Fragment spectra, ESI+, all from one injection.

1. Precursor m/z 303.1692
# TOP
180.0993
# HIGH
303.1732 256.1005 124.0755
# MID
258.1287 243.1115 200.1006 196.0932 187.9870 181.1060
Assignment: Ion formula C17H23N2O3+; adduct and structure open. This scan alone may not settle the call. Some main peaks are unassigned, so the spectrum may be mixed. Eluted at 3.3 min.

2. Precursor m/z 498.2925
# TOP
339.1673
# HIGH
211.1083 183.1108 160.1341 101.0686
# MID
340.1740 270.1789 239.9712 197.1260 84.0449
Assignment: Fragments with one fitting formula: 160.1341 C8H18NO2+, 84.0449 C4H6NO+. Commonly read as 84.0449 (glutamate or glutamine fragment), though other structures fit. No confident formula. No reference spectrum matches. Eluted at 3.4 min.

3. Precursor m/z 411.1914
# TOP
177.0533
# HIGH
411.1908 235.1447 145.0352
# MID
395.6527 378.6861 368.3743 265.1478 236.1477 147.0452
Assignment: Ion C23H27N2O5+, likely [M+H]+ of C23H26N2O5; structure open. Confidence 0.79. Eluted at 3.4 min.
Structure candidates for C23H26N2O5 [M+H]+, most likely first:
COc1cc(C=CC(=O)NCCCCNC(=O)C=Cc2ccc(O)cc2)ccc1O (39%)
Coumaroyl feruloylputrescine, COc1cc(C=CC(=O)N(CCCCN)C(=O)C=Cc2ccc(O)cc2)ccc1O (5%)
none of these (56%)
Annotated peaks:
147.0452: C9H7O2+
177.0533: C10H9O3+
235.1447: C13H19N2O2+
411.1908: C23H27N2O5+ (precursor)

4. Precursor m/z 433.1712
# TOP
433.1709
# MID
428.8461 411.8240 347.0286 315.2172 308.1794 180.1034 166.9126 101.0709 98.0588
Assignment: Tentative composition C23H26N2NaO5+. Another ion of the same compound would help confirm this. Eluted at 3.4 min.

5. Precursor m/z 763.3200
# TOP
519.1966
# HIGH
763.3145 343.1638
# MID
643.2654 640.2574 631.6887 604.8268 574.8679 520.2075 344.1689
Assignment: Tentative composition C39H47N4O12+. Confidence 0.58. Eluted at 3.4 min.
Annotated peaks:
520.2075: C28H30N3O7+
640.2574: C37H38NO9+
763.3145: C39H47N4O12+ (precursor)

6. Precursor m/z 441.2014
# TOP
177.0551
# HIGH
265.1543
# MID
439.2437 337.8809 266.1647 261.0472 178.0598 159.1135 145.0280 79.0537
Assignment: Likely Diferuloyl putrescine, COc1cc(C=CC(=O)NCCCCNC(=O)C=Cc2ccc(O)c(OC)c2)ccc1O or a close isomer (C24H28N2O6, [M+H]+). Confidence 0.74. Eluted at 3.5 min.
Structure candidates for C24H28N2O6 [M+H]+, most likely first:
Diferuloyl putrescine, COc1cc(C=CC(=O)NCCCCNC(=O)C=Cc2ccc(O)c(OC)c2)ccc1O (45%)
COc1ccc(C=CC(=O)NCCCCNC(=O)C=Cc2ccc(OC)c(O)c2)cc1O (11%)
none of these (44%)
Annotated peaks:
79.0537: C6H7+
145.0280: C9H5O2+
159.1135: C7H15N2O2+
177.0551: C10H9O3+
265.1543: C14H21N2O3+

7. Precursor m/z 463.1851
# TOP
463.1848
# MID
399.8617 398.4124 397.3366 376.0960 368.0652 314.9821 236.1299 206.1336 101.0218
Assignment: Tentative composition C24H28N2NaO6+. This scan alone may not settle the call. Eluted at 3.5 min.

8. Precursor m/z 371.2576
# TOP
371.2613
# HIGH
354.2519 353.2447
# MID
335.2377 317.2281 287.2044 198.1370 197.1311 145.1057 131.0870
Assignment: Neutral losses: 2 H2O to 335.2377. No confident formula. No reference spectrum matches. Eluted at 3.6 min.

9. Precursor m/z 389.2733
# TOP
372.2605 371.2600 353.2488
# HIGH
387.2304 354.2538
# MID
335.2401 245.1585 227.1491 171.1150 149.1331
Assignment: Neutral losses: 3 H2O to 335.2401. Fragments with one fitting formula: 149.1331 C11H17+. No confident formula. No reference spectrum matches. Eluted at 3.6 min.

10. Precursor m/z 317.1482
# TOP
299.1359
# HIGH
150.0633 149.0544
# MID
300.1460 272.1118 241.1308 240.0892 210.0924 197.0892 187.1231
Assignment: Tentative composition C17H21N2O4+. This scan alone may not settle the call. Eluted at 3.7 min.

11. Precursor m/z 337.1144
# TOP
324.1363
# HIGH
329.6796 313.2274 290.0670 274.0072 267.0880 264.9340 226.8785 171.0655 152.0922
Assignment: Tentative composition C17H18N2NaO4+. Another ion of the same compound would help confirm this. Eluted at 3.7 min.

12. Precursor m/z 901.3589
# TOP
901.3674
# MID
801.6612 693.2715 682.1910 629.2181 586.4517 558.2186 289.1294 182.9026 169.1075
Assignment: Tentative composition C48H54N4NaO12+. Another ion of the same compound would help confirm this. Confidence 0.70. Eluted at 3.8 min.

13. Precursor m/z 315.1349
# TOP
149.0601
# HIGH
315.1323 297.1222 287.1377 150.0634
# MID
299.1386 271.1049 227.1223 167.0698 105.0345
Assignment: Ion C17H19N2O4+, likely [M+H]+ of C17H18N2O4; structure open. Confidence 0.87. Eluted at 3.8 min.
Annotated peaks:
105.0345: C7H5O+
149.0601: C9H9O2+
167.0698: C9H11O3+
287.1377: C16H19N2O3+ (CO lost)
297.1222: C17H17N2O3+ (H2O lost)
315.1323: C17H19N2O4+ (precursor)

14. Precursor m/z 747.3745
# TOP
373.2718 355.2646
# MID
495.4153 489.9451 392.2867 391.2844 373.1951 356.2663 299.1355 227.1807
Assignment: Tentative composition C36H59O16+. This scan alone may not settle the call. Confidence 0.86. Eluted at 3.9 min.
Annotated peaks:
227.1807: C17H23+
299.1355: C11H23O9+
355.2646: C24H35O2+
373.1951: C29H25+
373.2718: C24H37O3+
391.2844: C24H39O4+

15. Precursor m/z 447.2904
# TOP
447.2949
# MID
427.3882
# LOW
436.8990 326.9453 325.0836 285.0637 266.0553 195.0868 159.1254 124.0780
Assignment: Tentative composition C21H44NaO8+. Another ion of the same compound would help confirm this. Eluted at 3.9 min.

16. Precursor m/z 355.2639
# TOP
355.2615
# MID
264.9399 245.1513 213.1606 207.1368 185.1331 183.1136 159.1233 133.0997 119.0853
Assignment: Tentative composition C24H35O2+. May be an in-source fragment. Eluted at 3.9 min.

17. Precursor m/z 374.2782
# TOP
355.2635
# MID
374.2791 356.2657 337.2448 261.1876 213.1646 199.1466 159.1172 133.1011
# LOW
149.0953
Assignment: Fragments with one fitting formula: 159.1172 C12H15+, 133.1011 C10H13+. Formula candidates: C22H36N3O2+ (56% of fragment height). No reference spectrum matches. Eluted at 3.9 min.

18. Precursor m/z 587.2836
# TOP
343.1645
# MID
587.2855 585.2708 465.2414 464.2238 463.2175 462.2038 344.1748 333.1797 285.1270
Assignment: Ion C33H39N4O6+, likely [M+H]+ of C33H38N4O6; structure open. This scan alone may not settle the call. Confidence 0.89. Eluted at 4.0 min.
Structure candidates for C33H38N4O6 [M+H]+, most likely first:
C=CC1=C(C)C(Cc2[nH]c(C=c3[nH]c(=CC4=NC(=O)C(C)C4=CC)c(C)c3CCC(=O)O)c(CCC(=O)O)c2C)NC1=O (38%)
none of these (62%)
Annotated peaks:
285.1270: C21H17O+
343.1645: C19H23N2O4+
344.1748: C22H22N3O+
464.2238: C31H30NO3+
587.2855: C33H39N4O6+ (precursor)

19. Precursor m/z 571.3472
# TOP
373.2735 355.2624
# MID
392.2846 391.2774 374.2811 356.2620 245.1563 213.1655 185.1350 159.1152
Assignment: Ion formula C30H51O10+; adduct and structure open. Eluted at 4.1 min.

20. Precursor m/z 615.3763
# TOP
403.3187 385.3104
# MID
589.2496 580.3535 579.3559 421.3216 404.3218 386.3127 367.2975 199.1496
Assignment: Ion C32H55O11+, likely [M+H]+ of C32H54O11; structure open. Confidence 0.81. Eluted at 4.1 min.
Annotated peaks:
199.1496: C15H19+
385.3104: C26H41O2+
403.3187: C26H43O3+
579.3559: C32H51O9+ (2 H2O lost)

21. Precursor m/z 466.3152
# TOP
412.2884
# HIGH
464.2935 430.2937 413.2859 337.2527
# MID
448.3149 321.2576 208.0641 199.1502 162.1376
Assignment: Ion formula C26H44NO6+; adduct and structure open. This scan alone may not settle the call. Eluted at 4.2 min.

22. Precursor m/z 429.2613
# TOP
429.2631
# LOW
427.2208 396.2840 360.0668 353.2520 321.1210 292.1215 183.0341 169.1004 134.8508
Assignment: Tentative composition C24H38NaO5+. This scan alone may not settle the call. Eluted at 4.3 min.

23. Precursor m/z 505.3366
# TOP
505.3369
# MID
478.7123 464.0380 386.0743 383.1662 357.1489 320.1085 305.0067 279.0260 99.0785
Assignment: Tentative composition C24H50NaO9+. Another ion of the same compound would help confirm this. Eluted at 4.3 min.

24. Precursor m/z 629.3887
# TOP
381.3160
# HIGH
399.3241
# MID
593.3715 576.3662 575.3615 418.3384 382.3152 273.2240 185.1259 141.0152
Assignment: Tentative composition C33H57O11+. This scan alone may not settle the call. Some main peaks are unassigned, so the spectrum may be mixed. Eluted at 4.3 min.

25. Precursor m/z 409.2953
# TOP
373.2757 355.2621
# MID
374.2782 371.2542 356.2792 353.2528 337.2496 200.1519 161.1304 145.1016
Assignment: Ion C24H41O5+, likely [M+H]+ of C24H40O5; structure open. Confidence 0.90. Eluted at 4.4 min.
Structure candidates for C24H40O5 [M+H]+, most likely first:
Muricholic acid, CC(CCC(=O)O)C1CCC2C3C(O)C(O)C4CC(O)CCC4(C)C3CCC12C (7%)
cholic acid, CC(CCC(=O)O)C1CCC2C3C(O)CC4CC(O)CCC4(C)C3CC(O)C12C (3%)
none of these (90%)
Annotated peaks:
145.1016: C11H13+
355.2621: C24H35O2+ (3 H2O lost)
373.2757: C24H37O3+ (2 H2O lost)

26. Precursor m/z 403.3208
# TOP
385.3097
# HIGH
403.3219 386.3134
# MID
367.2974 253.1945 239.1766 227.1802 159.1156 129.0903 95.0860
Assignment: Tentatively CC(CCC(O)CCO)C1CCC2C3C(O)CC4CC(O)CCC4(C)C3CC(O)C12C or a related isomer (C26H46O5, [M+H-2H2O]+). Class: Steroids and steroid derivatives. Confidence 0.63. Eluted at 4.5 min.
Annotated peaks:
95.0860: C7H11+
129.0903: C7H13O2+
227.1802: C17H23+
367.2974: C26H39O+ (2 H2O lost)
385.3097: C26H41O2+ (H2O lost)
403.3219: C26H43O3+ (precursor)

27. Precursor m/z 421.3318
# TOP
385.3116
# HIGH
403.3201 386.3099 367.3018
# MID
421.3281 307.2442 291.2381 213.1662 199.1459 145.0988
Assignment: Tentatively Obeticholic acid, CCC1C(O)C2C3CCC(C(C)CCC(=O)O)C3(C)CCC2C2(C)CCC(O)CC12 or a related isomer (C26H44O4, [M+H]+). Confidence 0.56. Eluted at 4.5 min.
Structure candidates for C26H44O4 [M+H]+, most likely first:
Obeticholic acid, CCC1C(O)C2C3CCC(C(C)CCC(=O)O)C3(C)CCC2C2(C)CCC(O)CC12 (23%)
COC(=O)CCC(C)C1CCC2C3C(CCC12C)C1(C)CCC(O)CC1CC3(C)O (11%)
CCC1(O)CC2CC(O)CCC2(C)C2CCC3(C)C(C(C)CCC(=O)O)CCC3C21 (9%)
none of these (57%)
Annotated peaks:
307.2442: C23H31+
367.3018: C26H39O+ (3 H2O lost)
385.3116: C26H41O2+ (2 H2O lost)
403.3201: C26H43O3+ (H2O lost)
421.3281: C26H45O4+ (precursor)

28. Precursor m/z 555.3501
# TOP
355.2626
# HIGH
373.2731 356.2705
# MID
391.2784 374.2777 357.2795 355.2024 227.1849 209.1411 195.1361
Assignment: Ion C30H51O9+, likely [M+H]+ of C30H50O9; structure open. Some main peaks are unassigned, so the spectrum may be mixed. Eluted at 4.5 min.

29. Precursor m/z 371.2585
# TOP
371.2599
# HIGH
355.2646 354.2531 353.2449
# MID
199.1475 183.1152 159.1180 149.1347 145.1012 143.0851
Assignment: Tentative composition C24H35O3+. Eluted at 4.5 min.

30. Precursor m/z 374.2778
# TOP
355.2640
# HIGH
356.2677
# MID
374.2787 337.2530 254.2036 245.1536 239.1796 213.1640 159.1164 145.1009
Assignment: Formula candidates: C22H36N3O2+ (96% of fragment height). The first would be C22H35N3O2 as [M+H]+. Under C22H36N3O2+: main product ions: 245.1536 C16H21O2+, 239.1796 C18H23+, 213.1640 C16H21+, 159.1164 C12H15+, 145.1009 C11H13+. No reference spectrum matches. Eluted at 4.6 min.

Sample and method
Organism or sample type: Homo sapiens
MS platform: impact
Clinical group: healthy
Extract: ethanol-water (9:1)
Material: feces
Time: day 0
Method: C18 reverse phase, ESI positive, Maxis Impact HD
Dataset: Malawi Legume Study
